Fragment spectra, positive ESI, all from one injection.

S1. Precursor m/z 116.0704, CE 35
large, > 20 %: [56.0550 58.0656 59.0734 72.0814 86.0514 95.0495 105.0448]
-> Tentative composition C5H10NO2+. Some main peaks are unassigned, so the spectrum may be mixed. RT 230 s.

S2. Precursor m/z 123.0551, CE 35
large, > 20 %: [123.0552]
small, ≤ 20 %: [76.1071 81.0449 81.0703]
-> Tentative composition C6H7N2O+. RT 231 s.

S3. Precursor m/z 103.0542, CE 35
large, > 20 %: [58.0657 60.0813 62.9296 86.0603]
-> Ion formula C8H7+; adduct and structure open. This scan alone may not settle the call. Some main peaks are unassigned, so the spectrum may be mixed. RT 233 s.

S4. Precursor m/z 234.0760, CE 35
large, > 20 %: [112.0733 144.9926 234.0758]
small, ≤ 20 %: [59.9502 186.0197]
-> Tentatively C[N+](C)(CCO)CCCS(=O)(=O)[O-] (C7H17NO4S, [M+Na]+). Confidence 0.53. RT 240 s.
Peak assignments: 112.0733 C4H11NNaO+ | 144.9926 C3H6NaO3S+ | 234.0758 C7H17NNaO4S+ precursor
Possible structures for C7H17NO4S [M+Na]+ (probability): C[N+](C)(CCO)CCCS(=O)(=O)[O-] 0.53 | none of these 0.47

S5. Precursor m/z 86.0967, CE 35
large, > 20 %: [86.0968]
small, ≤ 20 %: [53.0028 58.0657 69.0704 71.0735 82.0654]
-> Tentative composition C5H12N+. Confidence 0.82. RT 243 s.
Peak assignments: 58.0657 C3H8N+ | 69.0704 C5H9+ | 86.0968 C5H12N+ precursor
Possible structures for C5H11N [M+H]+ (probability): Piperidine, C1CCNCC1 0.10 | 3-methylbut-3-en-2-amine, C=C(C)C(C)N 0.04 | none of these 0.86

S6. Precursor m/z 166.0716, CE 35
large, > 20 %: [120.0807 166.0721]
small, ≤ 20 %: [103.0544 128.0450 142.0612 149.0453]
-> Tentative composition C6H8N5O+. This spectrum alone may not be enough to confirm it. RT 244 s.

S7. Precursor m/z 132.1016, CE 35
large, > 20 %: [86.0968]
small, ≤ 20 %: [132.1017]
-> Ion C6H14NO2+, likely [M+H]+ of C6H13NO2; structure open. This scan alone may not settle the call. Confidence 0.72. RT 247 s.
Peak assignments: 86.0968 C5H12N+ | 132.1017 C6H14NO2+ precursor
Possible structures for C6H13NO2 [M+H]+ (probability): Leucine, CC(C)CC(N)C(=O)O 0.25 | Isoleucine, CCC(C)C(N)C(=O)O 0.07 | 2-(ethylamino)butanoic acid, CCNC(CC)C(=O)O 0.03 | none of these 0.65

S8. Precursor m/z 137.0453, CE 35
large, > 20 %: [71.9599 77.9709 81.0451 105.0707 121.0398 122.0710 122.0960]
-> Ion formula C5H5N4O+; adduct and structure open. This scan alone may not settle the call. Some main peaks are unassigned, so the spectrum may be mixed. RT 250 s.

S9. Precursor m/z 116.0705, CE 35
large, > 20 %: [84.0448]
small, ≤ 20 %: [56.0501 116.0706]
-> Ion C5H10NO2+, likely [M+H]+ of C5H9NO2; structure open. Confidence 0.71. RT 253 s.
Peak assignments: 56.0501 C3H6N+ | 84.0448 C4H6NO+ | 116.0706 C5H10NO2+ precursor
Possible structures for C5H9NO2 [M+H]+ (probability): 2-methoxycyclopropane-1-carboxamide, COC1CC1C(N)=O 0.22 | 2-methoxy-3,4-dihydro-2H-pyrrol-5-ol, COC1CCC(O)=N1 0.10 | methyl (Z)-3-aminobut-2-enoate, COC(=O)C=C(C)N 0.06 | none of these 0.62

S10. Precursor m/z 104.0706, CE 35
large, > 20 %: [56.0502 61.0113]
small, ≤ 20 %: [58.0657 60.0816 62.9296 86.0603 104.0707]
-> Ion C4H10NO2+, likely [M+H]+ of C4H9NO2; structure open. Some main peaks are unassigned, so the spectrum may be mixed. The spectrum may be mixed. RT 256 s.

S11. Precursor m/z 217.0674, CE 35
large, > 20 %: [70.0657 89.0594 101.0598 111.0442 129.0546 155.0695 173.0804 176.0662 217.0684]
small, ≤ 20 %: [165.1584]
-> Small ions: 89.0594 C4H9O2+. Commonly read as 89.0594 (polyethylene glycol unit), though other structures fit. Formula: undetermined. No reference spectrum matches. RT 256 s.

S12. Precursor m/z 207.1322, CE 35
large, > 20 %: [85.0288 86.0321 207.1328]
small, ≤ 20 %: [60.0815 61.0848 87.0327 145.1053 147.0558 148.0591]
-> Precursor loses C3H9N to 148.0591. Formula: undetermined. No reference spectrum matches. RT 260 s.

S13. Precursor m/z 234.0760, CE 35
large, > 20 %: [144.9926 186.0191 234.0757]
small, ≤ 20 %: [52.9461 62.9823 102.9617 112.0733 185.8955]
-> Tentatively C[N+](C)(CCO)CCCS(=O)(=O)[O-] (C7H17NO4S, [M+Na]+). Confidence 0.52. RT 263 s.
Peak assignments: 112.0733 C4H11NNaO+ | 144.9926 C3H6NaO3S+ | 234.0757 C7H17NNaO4S+ precursor
Possible structures for C7H17NO4S [M+Na]+ (probability): C[N+](C)(CCO)CCCS(=O)(=O)[O-] 0.52 | none of these 0.48

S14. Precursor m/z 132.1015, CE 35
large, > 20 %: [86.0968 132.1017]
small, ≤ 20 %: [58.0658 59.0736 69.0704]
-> [M+H]+ of C6H13NO2; a weak lead is Isoleucine, CCC(C)C(N)C(=O)O or something close to it. Confidence 0.53. RT 269 s.
Peak assignments: 58.0658 C3H8N+ | 69.0704 C5H9+ | 86.0968 C5H12N+ | 132.1017 C6H14NO2+ precursor
Possible structures for C6H13NO2 [M+H]+ (probability): Isoleucine, CCC(C)C(N)C(=O)O 0.53 | Leucine, CC(C)CC(N)C(=O)O 0.09 | Norleucine, CCCCC(N)C(=O)O 0.03 | none of these 0.35

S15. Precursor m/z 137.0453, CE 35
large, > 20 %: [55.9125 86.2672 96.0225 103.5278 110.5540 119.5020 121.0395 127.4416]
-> Tentative composition C5H5N4O+. Some main peaks are unassigned, so the spectrum may be mixed. RT 273 s.

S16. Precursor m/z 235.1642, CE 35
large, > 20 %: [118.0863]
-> Ion formula C10H23N2O4+; adduct and structure open. This scan alone may not settle the call. Confidence 0.93. RT 294 s.
Peak assignments: 118.0863 C5H12NO2+

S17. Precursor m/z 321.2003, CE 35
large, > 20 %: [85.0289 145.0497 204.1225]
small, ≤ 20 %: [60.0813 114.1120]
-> Tentative composition C14H29N2O6+. Confidence 0.67. RT 297 s.
Peak assignments: 60.0813 C3H10N+ | 85.0289 C4H5O2+ | 145.0497 C6H9O4+ | 204.1225 C9H18NO4+

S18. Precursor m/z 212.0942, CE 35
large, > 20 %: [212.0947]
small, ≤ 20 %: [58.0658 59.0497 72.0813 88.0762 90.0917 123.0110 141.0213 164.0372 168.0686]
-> Ion formula C7H18NO4S+; adduct and structure open. Likely class: Organic sulfonic acids and derivatives. Confidence 1.00. RT 300 s.
Peak assignments: 58.0658 C3H8N+ | 59.0497 C3H7O+ | 72.0813 C4H10N+ | 88.0762 C4H10NO+ | 90.0917 C4H12NO+ | 123.0110 C3H7O3S+ | 141.0213 C3H9O4S+ | 164.0372 C5H10NO3S+ | 168.0686 C5H14NO3S+ | 212.0947 C7H18NO4S+ precursor
Possible structures for C7H17NO4S [M+H]+ (probability): C[N+](C)(CCO)CCCS(=O)(=O)[O-] 0.30 | none of these 0.70

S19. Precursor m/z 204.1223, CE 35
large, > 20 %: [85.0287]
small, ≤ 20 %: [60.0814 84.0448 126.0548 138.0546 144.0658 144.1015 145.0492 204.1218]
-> [M]+ of C9H18NO4; a weak lead is Acetylcarnitine, CC(=O)OC(CC(=O)O)C[N+](C)(C)C or something close to it. Likely class: Fatty Acyls. Confidence 0.58. RT 307 s.
Peak assignments: 60.0814 C3H10N+ | 85.0287 C4H5O2+ | 126.0548 C6H8NO2+ | 138.0546 C7H8NO2+ | 145.0492 C6H9O4+ | 204.1218 C9H18NO4+ precursor
Possible structures for C9H18NO4 [M+H]+ (probability): Acetylcarnitine, CC(=O)OC(CC(=O)O)C[N+](C)(C)C 0.30 | none of these 0.70

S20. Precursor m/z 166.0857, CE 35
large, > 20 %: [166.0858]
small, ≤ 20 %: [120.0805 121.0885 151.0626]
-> Ion C9H12NO2+, likely [M+H]+ of C9H11NO2; structure open. Confidence 0.77. RT 307 s.
Peak assignments: 120.0805 C8H10N+ | 121.0885 C8H11N+• | 151.0626 C8H9NO2+• | 166.0858 C9H12NO2+ precursor
Possible structures for C9H11NO2 [M+H]+ (probability): CC1=CC(=NO)C(C)=C(C)C1=O 0.23 | none of these 0.77

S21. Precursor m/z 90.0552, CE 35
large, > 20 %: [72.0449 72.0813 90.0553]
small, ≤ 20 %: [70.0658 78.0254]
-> Ion formula C3H8NO2+; adduct and structure open. RT 310 s.

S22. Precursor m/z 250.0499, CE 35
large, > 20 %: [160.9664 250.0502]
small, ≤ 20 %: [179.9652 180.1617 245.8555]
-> Likely inorganic or metal-containing ion. Confidence 0.65. RT 317 s.

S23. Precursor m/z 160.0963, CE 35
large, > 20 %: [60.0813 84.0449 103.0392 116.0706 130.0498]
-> Ion C7H14NO3+, likely [M+H]+ of C7H13NO3; structure open. Confidence 0.85. RT 323 s.
Peak assignments: 60.0813 C3H10N+ | 84.0449 C4H6NO+ | 103.0392 C4H7O3+ | 116.0706 C5H10NO2+ | 130.0498 C5H8NO3+

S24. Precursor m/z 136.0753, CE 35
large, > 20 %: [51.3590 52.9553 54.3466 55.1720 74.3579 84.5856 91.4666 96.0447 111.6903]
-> Ion formula C8H10NO+; adduct and structure open. This scan alone may not settle the call. Some main peaks are unassigned, so the spectrum may be mixed. RT 334 s.

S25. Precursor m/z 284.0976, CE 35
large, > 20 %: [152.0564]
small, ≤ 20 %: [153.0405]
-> [M+H]+ of C10H13N5O5; a weak lead is Guanosine, Nc1nc2c(ncn2C2OC(CO)C(O)C2O)c(=O)[nH]1 or something close to it. Confidence 0.57. RT 340 s.
Peak assignments: 152.0564 C5H6N5O+
Possible structures for C10H13N5O5 [M+H]+ (probability): Guanosine, Nc1nc2c(ncn2C2OC(CO)C(O)C2O)c(=O)[nH]1 0.21 | none of these 0.79

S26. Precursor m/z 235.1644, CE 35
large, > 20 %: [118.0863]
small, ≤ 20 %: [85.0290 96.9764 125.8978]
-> Tentative composition C10H23N2O4+. Confidence 0.69. RT 347 s.
Peak assignments: 85.0290 C4H5O2+ | 118.0863 C5H12NO2+

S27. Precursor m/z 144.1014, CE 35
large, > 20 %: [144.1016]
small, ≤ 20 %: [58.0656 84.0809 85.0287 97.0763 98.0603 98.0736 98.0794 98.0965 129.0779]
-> Tentative composition C7H14NO2+. Confidence 0.84. RT 350 s.
Peak assignments: 58.0656 C3H8N+ | 84.0809 C5H10N+ | 85.0287 C4H5O2+ | 98.0603 C5H8NO+ | 98.0965 C6H12N+ | 144.1016 C7H14NO2+ precursor
Possible structures for C7H14NO2 [M]+ (probability): trimethyl-(2-oxooxolan-3-yl)azanium, C[N+](C)(C)C1CCOC1=O 0.05 | 4-(trimethylammonio)but-2-enoate, C[N+](C)(C)CC=CC(=O)O 0.05 | none of these 0.90

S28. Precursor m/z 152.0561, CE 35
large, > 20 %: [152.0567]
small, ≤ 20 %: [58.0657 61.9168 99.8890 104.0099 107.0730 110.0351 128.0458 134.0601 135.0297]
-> Ion formula C5H6N5O+; adduct and structure open. RT 350 s.

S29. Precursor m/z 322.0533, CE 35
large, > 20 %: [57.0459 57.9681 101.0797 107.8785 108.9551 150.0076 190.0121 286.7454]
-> Ion formula C10H13KN5O5+; adduct and structure open. Another ion of the same compound would help confirm this. RT 350 s.

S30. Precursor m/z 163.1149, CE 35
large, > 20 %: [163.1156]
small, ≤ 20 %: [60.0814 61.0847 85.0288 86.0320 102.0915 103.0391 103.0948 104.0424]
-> Ion formula C7H16NO3+; adduct and structure open. What was isolated is the M+1 isotope of that ion. RT 360 s.

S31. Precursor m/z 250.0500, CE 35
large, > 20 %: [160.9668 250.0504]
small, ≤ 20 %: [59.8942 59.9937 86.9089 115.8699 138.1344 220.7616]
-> Likely inorganic or metal-containing ion. Confidence 0.65. RT 376 s.

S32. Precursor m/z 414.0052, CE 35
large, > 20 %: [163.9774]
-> Likely inorganic or metal-containing ion. This scan alone may not settle the call. Confidence 0.78. RT 379 s.

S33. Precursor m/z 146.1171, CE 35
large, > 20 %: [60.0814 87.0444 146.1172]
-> Ion formula C7H16NO2+; adduct and structure open. Confidence 1.00. RT 382 s.
Peak assignments: 60.0814 C3H10N+ | 87.0444 C4H7O2+ | 146.1172 C7H16NO2+ precursor
Possible structures for C7H16NO2 [M]+ (probability): Deoxycarnitine, C[N+](C)(C)CCCC(=O)O 0.41 | Acetylcholine, CC(=O)OCC[N+](C)(C)C 0.32 | none of these 0.27

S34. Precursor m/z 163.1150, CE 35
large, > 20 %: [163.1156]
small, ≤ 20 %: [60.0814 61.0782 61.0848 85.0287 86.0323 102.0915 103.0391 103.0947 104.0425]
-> Ion formula C7H16NO3+; adduct and structure open. What was isolated is the M+1 isotope of that ion. RT 382 s.

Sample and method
Species: Mus musculus
Acquired on: Thermo Q Exactive Orbitrap
Method: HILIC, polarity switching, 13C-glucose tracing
Genotype: wild type
Material: placenta
This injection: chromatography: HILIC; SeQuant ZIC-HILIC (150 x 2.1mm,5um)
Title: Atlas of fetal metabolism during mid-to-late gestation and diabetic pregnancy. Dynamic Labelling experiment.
